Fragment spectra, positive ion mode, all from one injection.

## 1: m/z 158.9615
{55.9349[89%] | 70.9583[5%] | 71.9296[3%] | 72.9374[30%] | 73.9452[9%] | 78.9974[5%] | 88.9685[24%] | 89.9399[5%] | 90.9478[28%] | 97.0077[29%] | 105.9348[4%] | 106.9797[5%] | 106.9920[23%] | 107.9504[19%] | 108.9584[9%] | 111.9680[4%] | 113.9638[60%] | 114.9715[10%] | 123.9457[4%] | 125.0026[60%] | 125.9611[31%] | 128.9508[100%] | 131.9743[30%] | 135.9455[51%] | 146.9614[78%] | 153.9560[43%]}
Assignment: Reads as inorganic or metal-containing ion. RT 66 s.

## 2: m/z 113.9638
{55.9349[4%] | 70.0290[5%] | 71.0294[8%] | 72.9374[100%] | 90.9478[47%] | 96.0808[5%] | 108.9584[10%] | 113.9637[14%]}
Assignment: Reads as iron adduct ion (FeC2H4NO+). RT 67 s.

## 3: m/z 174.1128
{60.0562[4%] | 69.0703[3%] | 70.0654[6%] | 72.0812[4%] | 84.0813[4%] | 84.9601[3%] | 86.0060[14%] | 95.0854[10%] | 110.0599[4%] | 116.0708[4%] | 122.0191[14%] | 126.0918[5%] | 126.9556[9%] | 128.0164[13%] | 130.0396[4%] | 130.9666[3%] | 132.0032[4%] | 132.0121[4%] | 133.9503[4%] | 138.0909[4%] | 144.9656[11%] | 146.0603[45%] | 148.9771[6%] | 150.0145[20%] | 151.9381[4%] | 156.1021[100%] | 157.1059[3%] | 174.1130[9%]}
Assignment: Best ion formula, uncertain: C8H16NO3+. RT 68 s.

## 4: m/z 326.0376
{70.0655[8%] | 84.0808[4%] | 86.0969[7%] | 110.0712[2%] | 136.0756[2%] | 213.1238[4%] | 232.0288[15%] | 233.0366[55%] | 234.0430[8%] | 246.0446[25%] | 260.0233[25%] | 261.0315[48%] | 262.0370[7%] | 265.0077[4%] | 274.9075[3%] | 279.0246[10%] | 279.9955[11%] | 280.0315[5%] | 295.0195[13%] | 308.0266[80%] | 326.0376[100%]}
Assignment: [M+H]+ of C11H11N5O3S2, probably Urothion, CSc1c(C(O)CO)sc2nc3nc(N)[nH]c(=O)c3nc12. RT 69 s.
Structure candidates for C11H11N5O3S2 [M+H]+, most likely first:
- Urothion, CSc1c(C(O)CO)sc2nc3nc(N)[nH]c(=O)c3nc12: 0.77
- none of these: 0.23
Peak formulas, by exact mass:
- 326.0376 C11H12N5O3S2+ precursor
- 308.0266 C11H10N5O2S2+
- 295.0195 C10H9N5O2S2+•
- 280.0315 C10H10N5OS2+
- 279.9955 C9H6N5O2S2+
- 279.0246 C10H9N5OS2+•
- 261.0315 C10H7N5O2S+•
- 260.0233 C10H6N5O2S+
- 246.0446 C10H8N5OS+
- 233.0366 C9H7N5OS+•
- 232.0288 C9H6N5OS+
- 70.0655 C4H8N+

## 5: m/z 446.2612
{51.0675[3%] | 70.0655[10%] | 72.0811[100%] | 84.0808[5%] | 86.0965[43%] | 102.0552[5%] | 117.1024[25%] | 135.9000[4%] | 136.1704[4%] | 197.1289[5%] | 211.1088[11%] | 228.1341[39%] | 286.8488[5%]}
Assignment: Ion C19H36N5O7+, likely [M+H]+ of C19H35N5O7; structure open. RT 69 s.
Peak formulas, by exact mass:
- 228.1341 C10H18N3O3+
- 211.1088 C10H15N2O3+
- 197.1289 C10H17N2O2+
- 117.1024 C5H13N2O+
- 102.0552 C4H8NO2+
- 86.0965 C5H12N+
- 84.0808 C5H10N+
- 72.0811 C4H10N+
- 70.0655 C4H8N+

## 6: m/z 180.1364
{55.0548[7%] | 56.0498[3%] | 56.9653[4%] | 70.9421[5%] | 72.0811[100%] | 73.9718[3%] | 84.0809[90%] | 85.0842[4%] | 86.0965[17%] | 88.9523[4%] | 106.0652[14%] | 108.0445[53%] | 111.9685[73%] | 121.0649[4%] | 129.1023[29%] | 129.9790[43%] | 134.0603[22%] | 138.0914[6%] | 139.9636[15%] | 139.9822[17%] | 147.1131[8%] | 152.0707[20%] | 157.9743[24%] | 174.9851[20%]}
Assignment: Best ion formula, uncertain: C11H18NO+. RT 69 s.
Peak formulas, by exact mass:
- 138.0914 C8H12NO+
- 121.0649 C8H9O+
- 108.0445 C6H6NO+
- 106.0652 C7H8N+
- 86.0965 C5H12N+
- 84.0809 C5H10N+
- 72.0811 C4H10N+
- 55.0548 C4H7+

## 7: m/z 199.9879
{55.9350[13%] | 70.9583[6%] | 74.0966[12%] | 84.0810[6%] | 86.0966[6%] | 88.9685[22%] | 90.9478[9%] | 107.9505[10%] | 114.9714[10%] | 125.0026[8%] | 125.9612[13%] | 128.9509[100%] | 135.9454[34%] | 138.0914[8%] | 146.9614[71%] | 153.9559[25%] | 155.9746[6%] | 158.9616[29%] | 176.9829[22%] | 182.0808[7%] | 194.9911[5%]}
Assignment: Reads as inorganic or metal-containing ion. RT 70 s.

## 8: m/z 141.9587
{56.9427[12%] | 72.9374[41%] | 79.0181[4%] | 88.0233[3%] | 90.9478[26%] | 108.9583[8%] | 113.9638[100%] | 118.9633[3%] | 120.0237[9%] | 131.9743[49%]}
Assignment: Reads as inorganic or metal-containing ion. RT 70 s.

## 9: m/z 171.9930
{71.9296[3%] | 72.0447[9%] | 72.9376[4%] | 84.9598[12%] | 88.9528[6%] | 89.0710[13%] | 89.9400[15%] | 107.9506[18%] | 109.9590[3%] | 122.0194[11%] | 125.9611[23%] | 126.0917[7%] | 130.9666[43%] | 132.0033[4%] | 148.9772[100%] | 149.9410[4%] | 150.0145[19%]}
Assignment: Reads as inorganic or metal-containing ion. RT 72 s.

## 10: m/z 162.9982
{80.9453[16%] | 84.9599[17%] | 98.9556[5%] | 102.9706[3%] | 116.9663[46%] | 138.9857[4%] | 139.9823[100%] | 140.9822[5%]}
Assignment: Reads as inorganic or metal-containing ion. RT 72 s.

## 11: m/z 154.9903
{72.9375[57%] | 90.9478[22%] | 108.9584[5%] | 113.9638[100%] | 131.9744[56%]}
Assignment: Reads as inorganic or metal-containing ion. RT 73 s.

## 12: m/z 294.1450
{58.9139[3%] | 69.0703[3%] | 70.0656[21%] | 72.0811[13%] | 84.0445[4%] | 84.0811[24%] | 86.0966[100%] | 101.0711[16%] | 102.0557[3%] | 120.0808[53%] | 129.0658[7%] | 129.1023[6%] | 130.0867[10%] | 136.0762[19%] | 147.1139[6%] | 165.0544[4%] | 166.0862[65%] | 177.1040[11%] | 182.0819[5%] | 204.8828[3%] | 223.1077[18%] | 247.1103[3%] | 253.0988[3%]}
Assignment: Tentatively Ala-Gly-Phe, CC(N)C(=O)NCC(=O)NC(Cc1ccccc1)C(=O)O or a related isomer (C14H19N3O4, [M+H]+). RT 73 s.
Structure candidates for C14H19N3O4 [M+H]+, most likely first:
- Ala-Gly-Phe, CC(N)C(=O)NCC(=O)NC(Cc1ccccc1)C(=O)O: 0.36
- none of these: 0.64
Peak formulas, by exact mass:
- 223.1077 C11H15N2O3+
- 182.0819 C9H12NO3+
- 166.0862 C9H12NO2+
- 147.1139 C6H15N2O2+
- 136.0762 C8H10NO+
- 130.0867 C6H12NO2+
- 129.1023 C6H13N2O+
- 129.0658 C5H9N2O2+
- 120.0808 C8H10N+
- 101.0711 C4H9N2O+
- 86.0966 C5H12N+
- 84.0811 C5H10N+
- 84.0445 C4H6NO+
- 72.0811 C4H10N+
- 70.0656 C4H8N+

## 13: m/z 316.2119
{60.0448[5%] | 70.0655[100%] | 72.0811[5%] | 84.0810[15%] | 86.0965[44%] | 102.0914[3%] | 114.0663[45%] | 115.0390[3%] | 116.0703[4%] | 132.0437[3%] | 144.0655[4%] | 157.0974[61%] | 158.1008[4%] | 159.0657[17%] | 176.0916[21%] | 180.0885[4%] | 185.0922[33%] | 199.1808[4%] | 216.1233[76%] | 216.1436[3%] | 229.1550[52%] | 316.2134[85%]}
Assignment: Ion C16H30NO5+, likely [M+H]+ of C16H29NO5; structure open. RT 73 s.
Structure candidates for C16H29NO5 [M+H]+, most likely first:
- COC(=O)CCC(=O)OCCN1C(C)(C)CC(O)CC1(C)C: 0.38
- C=C(CC(=O)OC)OOCCN1C(C)(C)CC(O)CC1(C)C: 0.13
- CC1(C)CC(O)CC(C)(C)N1CCOC(=O)CCCC(=O)O (in silico): 0.04
- none of these: 0.45
Peak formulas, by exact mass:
- 316.2134 C16H30NO5+ precursor
- 216.1233 C10H18NO4+
- 176.0916 C7H14NO4+
- 159.0657 C7H11O4+
- 86.0965 C5H12N+
- 84.0810 C5H10N+
- 72.0811 C4H10N+
- 70.0655 C4H8N+
- 60.0448 C2H6NO+

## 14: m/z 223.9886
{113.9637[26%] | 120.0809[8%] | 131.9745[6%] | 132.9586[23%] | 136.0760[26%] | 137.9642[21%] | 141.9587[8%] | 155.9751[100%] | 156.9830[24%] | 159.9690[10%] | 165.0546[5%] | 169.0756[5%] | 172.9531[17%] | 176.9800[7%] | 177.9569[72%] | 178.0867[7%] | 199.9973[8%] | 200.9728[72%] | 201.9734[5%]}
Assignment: Reads as inorganic or metal-containing ion. RT 75 s.

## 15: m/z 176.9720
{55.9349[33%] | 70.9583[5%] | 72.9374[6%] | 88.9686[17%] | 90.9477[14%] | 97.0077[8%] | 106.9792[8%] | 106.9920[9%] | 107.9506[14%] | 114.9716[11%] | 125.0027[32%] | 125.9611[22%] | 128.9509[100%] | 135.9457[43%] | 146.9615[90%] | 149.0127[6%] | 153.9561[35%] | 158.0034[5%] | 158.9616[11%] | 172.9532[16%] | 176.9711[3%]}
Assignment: Reads as inorganic or metal-containing ion. RT 75 s.

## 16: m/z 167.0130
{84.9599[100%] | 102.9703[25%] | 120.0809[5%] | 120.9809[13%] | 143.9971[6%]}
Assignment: Reads as calcium adduct ion (CaC5H7N2O2+). RT 76 s.

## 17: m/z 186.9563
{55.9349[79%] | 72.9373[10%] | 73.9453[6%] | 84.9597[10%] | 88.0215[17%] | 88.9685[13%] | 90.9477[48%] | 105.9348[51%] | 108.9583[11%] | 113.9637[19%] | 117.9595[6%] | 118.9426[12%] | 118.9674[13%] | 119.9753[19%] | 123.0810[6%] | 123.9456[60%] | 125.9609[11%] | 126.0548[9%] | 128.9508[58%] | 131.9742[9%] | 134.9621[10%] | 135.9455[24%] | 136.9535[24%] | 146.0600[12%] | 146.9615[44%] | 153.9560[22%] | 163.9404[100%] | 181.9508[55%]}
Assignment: Reads as inorganic or metal-containing ion. RT 78 s.

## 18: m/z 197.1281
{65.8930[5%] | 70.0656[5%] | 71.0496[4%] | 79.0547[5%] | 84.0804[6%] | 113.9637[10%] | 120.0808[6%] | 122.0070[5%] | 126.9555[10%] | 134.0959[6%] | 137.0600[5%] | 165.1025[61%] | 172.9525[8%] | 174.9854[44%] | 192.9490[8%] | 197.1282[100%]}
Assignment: Composition C10H17N2O2+; not identified further. RT 79 s.

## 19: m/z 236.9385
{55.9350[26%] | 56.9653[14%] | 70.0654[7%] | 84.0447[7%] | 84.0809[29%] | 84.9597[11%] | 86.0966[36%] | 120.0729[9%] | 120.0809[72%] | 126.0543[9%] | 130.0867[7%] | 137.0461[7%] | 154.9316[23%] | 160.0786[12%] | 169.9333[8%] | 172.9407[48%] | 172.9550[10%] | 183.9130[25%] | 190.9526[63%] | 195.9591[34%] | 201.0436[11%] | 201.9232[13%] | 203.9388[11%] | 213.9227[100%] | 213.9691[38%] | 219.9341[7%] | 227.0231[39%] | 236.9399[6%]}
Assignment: Reads as inorganic or metal-containing ion. RT 80 s.
